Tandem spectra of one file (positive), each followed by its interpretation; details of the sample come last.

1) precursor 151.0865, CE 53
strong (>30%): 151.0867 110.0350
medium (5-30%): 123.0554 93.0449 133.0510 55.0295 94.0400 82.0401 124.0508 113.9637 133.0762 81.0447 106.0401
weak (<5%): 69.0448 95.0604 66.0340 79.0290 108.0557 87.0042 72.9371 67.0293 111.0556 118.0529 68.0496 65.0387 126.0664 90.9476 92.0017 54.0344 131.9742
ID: Best ion formula, uncertain: C8H11N2O+. The spectrum may be mixed. Eluted at 445 s.
Annotated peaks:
- 54.0344 = C3H4N+
- 55.0295 = C2H3N2+
- 65.0387 = C5H5+
- 66.0340 = C4H4N+
- 67.0293 = C3H3N2+
- 68.0496 = C4H6N+
- 69.0448 = C3H5N2+
- 79.0290 = C4H3N2+
- 81.0447 = C4H5N2+
- 93.0449 = C5H5N2+
- 95.0604 = C5H7N2+
- 111.0556 = C5H7N2O+
- 123.0554 = C6H7N2O+
- 133.0762 = C8H9N2+
- 151.0867 = C8H11N2O+ (precursor)

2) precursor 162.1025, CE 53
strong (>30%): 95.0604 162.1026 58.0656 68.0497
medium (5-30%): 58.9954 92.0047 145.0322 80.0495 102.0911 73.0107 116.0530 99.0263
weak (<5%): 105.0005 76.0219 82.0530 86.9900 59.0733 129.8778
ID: Best ion formula, uncertain: C9H12N3+. The call may need more than this one scan. The spectrum may be mixed. Eluted at 333 s.
Annotated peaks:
- 58.0656 = C3H8N+
- 68.0497 = C4H6N+
- 80.0495 = C5H6N+
- 95.0604 = C5H7N2+
- 162.1026 = C9H12N3+ (precursor)
Structure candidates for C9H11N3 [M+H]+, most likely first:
- 5-(2-pyrrol-1-ylethyl)-1H-imidazole, c1ccn(CCc2cnc[nH]2)c1: 0.33
- something else: 0.67

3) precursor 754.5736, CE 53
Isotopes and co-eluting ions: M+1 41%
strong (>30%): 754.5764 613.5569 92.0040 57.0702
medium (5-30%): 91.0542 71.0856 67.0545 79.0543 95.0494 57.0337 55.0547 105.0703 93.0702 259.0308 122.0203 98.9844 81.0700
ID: Neutral losses: C2H8NO4P to 613.5569. Small ions: 105.0703 C8H9+, 95.0494 C6H7O+, 93.0702 C7H9+, 91.0542 C7H7+, 81.0700 C6H9+, 79.0543 C6H7+, 71.0856 C5H11+, 67.0545 C5H7+, 57.0702 C4H9+, 57.0337 C3H5O+, 55.0547 C4H7+. No formula scored well. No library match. Eluted at 406 s.

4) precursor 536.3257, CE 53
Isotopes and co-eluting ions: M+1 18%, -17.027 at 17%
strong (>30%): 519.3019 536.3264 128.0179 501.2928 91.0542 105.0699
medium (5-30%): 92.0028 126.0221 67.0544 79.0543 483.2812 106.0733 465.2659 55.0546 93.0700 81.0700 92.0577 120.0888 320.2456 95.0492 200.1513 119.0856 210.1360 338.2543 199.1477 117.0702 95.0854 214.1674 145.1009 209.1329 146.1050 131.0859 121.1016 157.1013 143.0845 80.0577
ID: Small ions: 157.1013 C12H13+, 145.1009 C11H13+, 131.0859 C10H11+, 121.1016 C9H13+, 119.0856 C9H11+, 117.0702 C9H9+, 105.0699 C8H9+, 95.0854 C7H11+, 95.0492 C6H7O+, 93.0700 C7H9+, 91.0542 C7H7+, 81.0700 C6H9+, 79.0543 C6H7+, 67.0544 C5H7+, 55.0546 C4H7+. No formula scored well. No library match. Eluted at 412 s.

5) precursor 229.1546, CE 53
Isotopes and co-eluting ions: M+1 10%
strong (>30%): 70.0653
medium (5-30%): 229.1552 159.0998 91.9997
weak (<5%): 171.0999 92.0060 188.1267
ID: Best ion formula, uncertain: C11H21N2O3+. Eluted at 431 s.
Annotated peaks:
- 70.0653 = C4H8N+
- 229.1552 = C11H21N2O3+ (precursor)

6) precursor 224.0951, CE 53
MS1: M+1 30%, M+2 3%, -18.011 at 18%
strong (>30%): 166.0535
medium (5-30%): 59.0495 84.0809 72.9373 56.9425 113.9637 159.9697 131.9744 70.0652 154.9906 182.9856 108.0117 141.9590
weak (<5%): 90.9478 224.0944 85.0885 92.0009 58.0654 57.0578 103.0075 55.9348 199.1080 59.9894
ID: Small ions: 84.0809 C5H10N+, 70.0652 C4H8N+, 59.0495 C3H7O+. No formula scored well. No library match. Eluted at 435 s.

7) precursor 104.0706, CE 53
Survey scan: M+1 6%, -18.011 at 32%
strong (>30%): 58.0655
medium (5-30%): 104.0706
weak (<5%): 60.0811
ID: Ion C4H10NO2+, likely [M+H]+ of C4H9NO2; structure open. Class: Carboxylic acids and derivatives. Eluted at 428 s.
Annotated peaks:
- 58.0655 = C3H8N+
- 104.0706 = C4H10NO2+ (precursor)
Structure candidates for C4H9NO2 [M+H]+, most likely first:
- Dimethylglycine, CN(C)CC(=O)O: 0.27
- N-Ethylglycine, CCNCC(=O)O: 0.06
- 2-aminobutyric acid, CCC(N)C(=O)O: 0.04
- something else: 0.63

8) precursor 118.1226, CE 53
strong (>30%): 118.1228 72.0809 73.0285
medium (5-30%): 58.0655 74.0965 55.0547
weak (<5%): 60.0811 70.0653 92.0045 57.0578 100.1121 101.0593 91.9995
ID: [M+H]+ of C6H15NO; best candidate, uncertain: N,N-Diethylethanolamine, CCN(CC)CCO. The spectrum may be mixed. Eluted at 464 s.
Annotated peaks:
- 55.0547 = C4H7+
- 58.0655 = C3H8N+
- 60.0811 = C3H10N+
- 72.0809 = C4H10N+
- 74.0965 = C4H12N+
- 118.1228 = C6H16NO+ (precursor)
Structure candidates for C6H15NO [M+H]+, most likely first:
- N,N-Diethylethanolamine, CCN(CC)CCO: 0.61
- something else: 0.39

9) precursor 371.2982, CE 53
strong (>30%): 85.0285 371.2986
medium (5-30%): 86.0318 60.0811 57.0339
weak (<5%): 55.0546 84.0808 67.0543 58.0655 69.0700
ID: Likely the lipid CAR 14:1 (C21H40NO4, [M]+). The selected precursor is its M+1 isotope peak. Eluted at 320 s.

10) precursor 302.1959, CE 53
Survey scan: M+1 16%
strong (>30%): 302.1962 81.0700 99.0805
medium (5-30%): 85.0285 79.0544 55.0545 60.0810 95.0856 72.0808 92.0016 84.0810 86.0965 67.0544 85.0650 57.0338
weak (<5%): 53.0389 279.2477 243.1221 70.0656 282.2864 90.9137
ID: Ion C15H28NO5+, likely [M+H]+ of C15H27NO5; structure open. Eluted at 432 s.
Annotated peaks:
- 53.0389 = C4H5+
- 55.0545 = C4H7+
- 57.0338 = C3H5O+
- 60.0810 = C3H10N+
- 67.0544 = C5H7+
- 70.0656 = C4H8N+
- 72.0808 = C4H10N+
- 79.0544 = C6H7+
- 81.0700 = C6H9+
- 84.0810 = C5H10N+
- 85.0285 = C4H5O2+
- 85.0650 = C5H9O+
- 86.0965 = C5H12N+
- 95.0856 = C7H11+
- 99.0805 = C6H11O+
- 243.1221 = C12H19O5+
- 302.1962 = C15H28NO5+ (precursor)

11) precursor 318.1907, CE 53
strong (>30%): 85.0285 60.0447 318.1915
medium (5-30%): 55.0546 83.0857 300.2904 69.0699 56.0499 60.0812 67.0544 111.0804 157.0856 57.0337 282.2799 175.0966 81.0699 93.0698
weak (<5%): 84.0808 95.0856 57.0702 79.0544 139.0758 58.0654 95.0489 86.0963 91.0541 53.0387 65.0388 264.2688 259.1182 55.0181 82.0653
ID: Ion C15H28NO6+, likely [M+H]+ of C15H27NO6; structure open. A better scan would help confirm this. The spectrum may be mixed. Eluted at 454 s.
Annotated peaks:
- 55.0546 = C4H7+
- 56.0499 = C3H6N+
- 57.0337 = C3H5O+
- 57.0702 = C4H9+
- 60.0447 = C2H6NO+
- 60.0812 = C3H10N+
- 67.0544 = C5H7+
- 69.0699 = C5H9+
- 79.0544 = C6H7+
- 81.0699 = C6H9+
- 83.0857 = C6H11+
- 84.0808 = C5H10N+
- 85.0285 = C4H5O2+
- 93.0698 = C7H9+
- 95.0856 = C7H11+
- 111.0804 = C7H11O+
- 157.0856 = C8H13O3+
- 175.0966 = C8H15O4+
- 318.1915 = C15H28NO6+ (precursor)

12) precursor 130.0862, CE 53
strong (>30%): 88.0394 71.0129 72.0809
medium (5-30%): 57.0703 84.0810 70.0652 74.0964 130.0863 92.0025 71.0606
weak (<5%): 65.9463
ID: Ion C6H12NO2+, likely [M+H]+ of C6H11NO2; structure open. The spectrum may be mixed. Eluted at 349 s.
Annotated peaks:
- 57.0703 = C4H9+
- 70.0652 = C4H8N+
- 71.0129 = C3H3O2+
- 72.0809 = C4H10N+
- 74.0964 = C4H12N+
- 84.0810 = C5H10N+
- 88.0394 = C3H6NO2+
- 130.0863 = C6H12NO2+ (precursor)

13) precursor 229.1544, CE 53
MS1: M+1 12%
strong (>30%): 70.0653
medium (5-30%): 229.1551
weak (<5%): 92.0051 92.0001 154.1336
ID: Best ion formula, uncertain: C11H21N2O3+. Eluted at 366 s.
Annotated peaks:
- 70.0653 = C4H8N+
- 229.1551 = C11H21N2O3+ (precursor)

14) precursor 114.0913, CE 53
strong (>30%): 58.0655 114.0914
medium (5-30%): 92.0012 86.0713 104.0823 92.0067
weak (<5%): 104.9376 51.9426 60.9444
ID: Ion C6H12NO+, likely [M+H]+ of C6H11NO; structure open. The spectrum may be mixed. Eluted at 330 s.
Annotated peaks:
- 58.0655 = C3H8N+
- 114.0914 = C6H12NO+ (precursor)

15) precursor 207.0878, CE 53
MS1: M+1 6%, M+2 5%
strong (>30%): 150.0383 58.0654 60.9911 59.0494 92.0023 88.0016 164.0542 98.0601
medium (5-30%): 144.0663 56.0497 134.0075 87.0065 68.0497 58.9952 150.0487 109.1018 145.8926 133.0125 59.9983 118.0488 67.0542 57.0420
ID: Ion C8H16NO3S+, likely [M+H]+ of C8H15NO3S; structure open. Class: Carboxylic acids and derivatives. The selected precursor is its M+1 isotope peak. Eluted at 298 s.

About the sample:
Species: Mus musculus
MS platform: Thermo Q Exactive Orbitrap
Preparation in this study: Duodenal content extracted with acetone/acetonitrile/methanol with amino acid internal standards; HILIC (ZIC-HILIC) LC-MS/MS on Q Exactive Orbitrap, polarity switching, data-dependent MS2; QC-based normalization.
Treatment: vehicle (saline)
Time: 4 h after injection
Material: duodenum intestinal content
Sample: chromatography: HILIC; Merck SeQuant ZIC-HILIC (150 x 2.1 mm, 5 µm); treatment group: Vehicle
Study: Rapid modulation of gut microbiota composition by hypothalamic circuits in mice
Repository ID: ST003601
